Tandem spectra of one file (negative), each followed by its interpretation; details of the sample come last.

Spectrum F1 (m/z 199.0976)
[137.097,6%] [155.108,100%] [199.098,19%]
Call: Likely formula C10H16O4 ([M-H]-, ion C10H15O4-). (p = 1.00).
Candidates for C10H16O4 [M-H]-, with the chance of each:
- 2,7-dimethyloct-4-enedioic acid, CC(CC=CCC(C)C(=O)O)C(=O)O: 0.11
- 2,6R-Dimethyl-2E-octen-1,8-dioic acid, CC(=CCCC(C)CC(=O)O)C(=O)O: 0.07
- something else: 0.82
Assigned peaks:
- 137.097 C9H13O- (CH2O3 lost)
- 155.108 C9H15O2- (CO2 lost)
- 199.098 C10H15O4- (precursor)

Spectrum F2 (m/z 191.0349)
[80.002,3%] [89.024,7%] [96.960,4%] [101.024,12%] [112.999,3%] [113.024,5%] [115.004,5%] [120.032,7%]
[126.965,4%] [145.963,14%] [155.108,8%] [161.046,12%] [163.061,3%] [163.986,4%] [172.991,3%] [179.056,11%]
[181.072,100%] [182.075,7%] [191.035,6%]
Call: Tentative composition C10H7O4-. Much of the strong signal is not assigned to this ion.

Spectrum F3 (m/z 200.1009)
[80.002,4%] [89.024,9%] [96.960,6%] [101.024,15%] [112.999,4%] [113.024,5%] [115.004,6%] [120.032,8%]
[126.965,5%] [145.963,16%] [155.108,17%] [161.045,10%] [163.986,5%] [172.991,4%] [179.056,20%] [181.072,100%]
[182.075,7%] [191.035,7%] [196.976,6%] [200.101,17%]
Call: Composition C10H15O4-; not identified further. What was isolated is the M+1 isotope of that ion.

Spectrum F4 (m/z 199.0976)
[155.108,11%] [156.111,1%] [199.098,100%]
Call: Likely formula C10H16O4 ([M-H]-, ion C10H15O4-). (p = 1.00).
Candidates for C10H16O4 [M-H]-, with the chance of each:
- 2,7-dimethyloct-4-enedioic acid, CC(CC=CCC(C)C(=O)O)C(=O)O: 0.11
- 2,6R-Dimethyl-2E-octen-1,8-dioic acid, CC(=CCCC(C)CC(=O)O)C(=O)O: 0.07
- something else: 0.82
Assigned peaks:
- 155.108 C9H15O2- (CO2 lost)
- 199.098 C10H15O4- (precursor)

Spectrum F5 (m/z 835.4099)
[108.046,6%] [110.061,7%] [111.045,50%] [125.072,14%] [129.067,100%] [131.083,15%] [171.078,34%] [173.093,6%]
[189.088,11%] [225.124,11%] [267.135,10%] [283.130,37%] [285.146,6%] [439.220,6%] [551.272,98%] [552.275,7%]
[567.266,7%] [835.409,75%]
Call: Fragments with one fitting formula: 173.093 C7H13N2O3-, 171.078 C7H11N2O3-, 131.083 C5H11N2O2-, 129.067 C5H9N2O2-, 125.072 C6H9N2O-, 111.045 C6H7O2-, 110.061 C6H8NO-, 108.046 C6H6NO-.

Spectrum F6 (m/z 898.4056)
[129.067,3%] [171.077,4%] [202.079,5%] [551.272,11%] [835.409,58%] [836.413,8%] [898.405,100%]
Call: Fragments with one fitting formula: 171.077 C7H11N2O3-, 129.067 C5H9N2O2-.

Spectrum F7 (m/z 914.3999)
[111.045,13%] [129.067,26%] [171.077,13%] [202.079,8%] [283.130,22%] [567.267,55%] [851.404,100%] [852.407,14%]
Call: Fragments with one fitting formula: 171.077 C7H11N2O3-, 129.067 C5H9N2O2-, 111.045 C6H7O2-.

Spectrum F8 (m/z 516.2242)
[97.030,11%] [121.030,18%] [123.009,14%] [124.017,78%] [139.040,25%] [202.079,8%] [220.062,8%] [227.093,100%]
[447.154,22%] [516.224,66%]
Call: Ranked ion formulas (unconfirmed): C27H34NO9- (100% of fragment height). The first would be C27H35NO9 as [M-H]-. Under C27H34NO9-: assigned ions: 227.093 C11H15O5-, 220.062 C11H10NO4-, 139.040 C7H7O3-, 121.030 C7H5O2-, 97.030 C5H5O2-.

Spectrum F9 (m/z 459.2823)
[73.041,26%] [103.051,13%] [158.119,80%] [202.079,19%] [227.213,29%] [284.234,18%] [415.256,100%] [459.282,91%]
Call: Likely formula C21H40N4O7 ([M-H]-, ion C21H39N4O7-). (p = 0.81).
Assigned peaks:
- 73.041 C2H5N2O-
- 103.051 C3H7N2O2-
- 158.119 C8H16NO2-
- 227.213 C13H27N2O-
- 284.234 C15H30N3O2-
- 415.256 C19H35N4O6- (C2H4O lost)
- 459.282 C21H39N4O7- (precursor)

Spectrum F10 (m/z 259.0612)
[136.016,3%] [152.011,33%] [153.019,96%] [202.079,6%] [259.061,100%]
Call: Likely formula C14H12O5 ([M-H]-, ion C14H11O5-). Class: Benzene and substituted derivatives. (p = 0.89).
Candidates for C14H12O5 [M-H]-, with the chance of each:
- Pintulin, O=C1C=C2COC(OCc3cccc(O)c3)C=C2O1: 0.11
- something else: 0.89
Assigned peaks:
- 152.011 C7H4O4-•
- 153.019 C7H5O4-
- 259.061 C14H11O5- (precursor)

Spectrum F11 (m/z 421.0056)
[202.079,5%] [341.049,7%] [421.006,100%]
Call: Likely formula C18H14O8S2 ([M-H]-, ion C18H13O8S2-). (p = 0.78).
Candidates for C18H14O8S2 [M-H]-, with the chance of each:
- 4-[4-(4-sulfophenoxy)phenoxy]benzenesulfonic acid, O=S(=O)(O)c1ccc(Oc2ccc(Oc3ccc(S(=O)(=O)O)cc3)cc2)cc1: 0.10
- O=S(=O)(O)c1cc(-c2ccc(-c3ccc(O)c(S(=O)(=O)O)c3)cc2)ccc1O (in silico): 0.06
- 4-[3-(4-sulfophenoxy)phenoxy]benzenesulfonic acid, O=S(=O)(O)c1ccc(Oc2cccc(Oc3ccc(S(=O)(=O)O)cc3)c2)cc1: 0.05
- something else: 0.79
Assigned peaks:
- 341.049 C18H13O5S- (SO3 lost)
- 421.006 C18H13O8S2- (precursor)

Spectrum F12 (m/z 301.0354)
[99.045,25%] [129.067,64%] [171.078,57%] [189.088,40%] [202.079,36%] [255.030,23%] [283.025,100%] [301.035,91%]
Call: Tentative composition C15H9O7-.

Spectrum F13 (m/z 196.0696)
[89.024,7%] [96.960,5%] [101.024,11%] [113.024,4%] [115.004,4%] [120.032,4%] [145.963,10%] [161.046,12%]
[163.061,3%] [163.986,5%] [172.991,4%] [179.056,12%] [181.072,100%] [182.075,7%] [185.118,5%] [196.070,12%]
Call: Composition C10H11O4-; not identified further. What was isolated is the M+1 isotope of that ion.

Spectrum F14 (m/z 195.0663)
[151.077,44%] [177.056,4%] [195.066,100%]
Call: Composition C10H11O4-; not identified further. (p = 1.00).
Assigned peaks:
- 151.077 C9H11O2- (CO2 lost)
- 177.056 C10H9O3- (H2O lost)
- 195.066 C10H11O4- (precursor)

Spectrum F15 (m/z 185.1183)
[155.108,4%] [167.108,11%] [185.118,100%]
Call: Likely formula C10H18O3 ([M-H]-, ion C10H17O3-). (p = 0.96).
Assigned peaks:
- 155.108 C9H15O2- (CH2O lost)
- 167.108 C10H15O2- (H2O lost)
- 185.118 C10H17O3- (precursor)

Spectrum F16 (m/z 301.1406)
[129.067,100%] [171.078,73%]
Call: Tentative composition C13H21N2O6-. (p = 0.83).
Assigned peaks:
- 129.067 C5H9N2O2-
- 171.078 C7H11N2O3-

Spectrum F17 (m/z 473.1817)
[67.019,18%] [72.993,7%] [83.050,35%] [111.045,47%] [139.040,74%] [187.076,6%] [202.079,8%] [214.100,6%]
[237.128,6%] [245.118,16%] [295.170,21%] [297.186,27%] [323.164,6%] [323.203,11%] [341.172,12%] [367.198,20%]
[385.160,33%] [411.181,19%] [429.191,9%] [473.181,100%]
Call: Tentative composition C25H29O9-. (p = 0.51).
Assigned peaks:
- 67.019 C4H3O-
- 72.993 C2HO3-
- 83.050 C5H7O-
- 111.045 C6H7O2-
- 139.040 C7H7O3-
- 187.076 C12H11O2-
- 237.128 C17H17O-
- 245.118 C15H17O3-
- 295.170 C20H23O2-
- 297.186 C20H25O2-
- 411.181 C24H27O6- (CH2O3 lost)
- 429.191 C24H29O7- (CO2 lost)
- 473.181 C25H29O9- (precursor)

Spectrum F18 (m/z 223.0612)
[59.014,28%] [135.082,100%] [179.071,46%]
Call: Composition C11H11O5-; not identified further. (p = 0.99).
Assigned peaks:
- 59.014 C2H3O2-
- 135.082 C9H11O- (C2O4 lost)
- 179.071 C10H11O3- (CO2 lost)

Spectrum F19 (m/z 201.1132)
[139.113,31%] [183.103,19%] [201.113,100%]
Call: Likely formula C10H18O4 ([M-H]-, ion C10H17O4-). Class: Fatty Acyls. (p = 0.99).
Assigned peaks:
- 139.113 C9H15O- (CH2O3 lost)
- 183.103 C10H15O3- (H2O lost)
- 201.113 C10H17O4- (precursor)

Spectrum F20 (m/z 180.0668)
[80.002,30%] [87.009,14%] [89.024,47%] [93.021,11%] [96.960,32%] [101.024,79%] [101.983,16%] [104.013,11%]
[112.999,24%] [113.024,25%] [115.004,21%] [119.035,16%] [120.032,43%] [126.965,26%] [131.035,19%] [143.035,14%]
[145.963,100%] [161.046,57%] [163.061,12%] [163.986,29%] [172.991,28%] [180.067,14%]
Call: Fragments with one fitting formula: 113.024 C5H5O3-, 101.024 C4H5O3-, 87.009 C3H3O3-. Commonly read as 113.024 (hexuronic acid or hexose fragment), though other structures fit.

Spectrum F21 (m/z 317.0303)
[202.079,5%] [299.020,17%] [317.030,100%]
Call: Composition C15H9O8-; not identified further. Class: Anthracenes. (p = 1.00).

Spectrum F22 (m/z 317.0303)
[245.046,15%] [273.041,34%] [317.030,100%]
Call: Composition C15H9O8-; not identified further. Class: Anthracenes. This scan alone may not settle the call. (p = 0.98).
Assigned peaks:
- 245.046 C13H9O5- (C2O3 lost)
- 273.041 C14H9O6- (CO2 lost)
- 317.030 C15H9O8- (precursor)
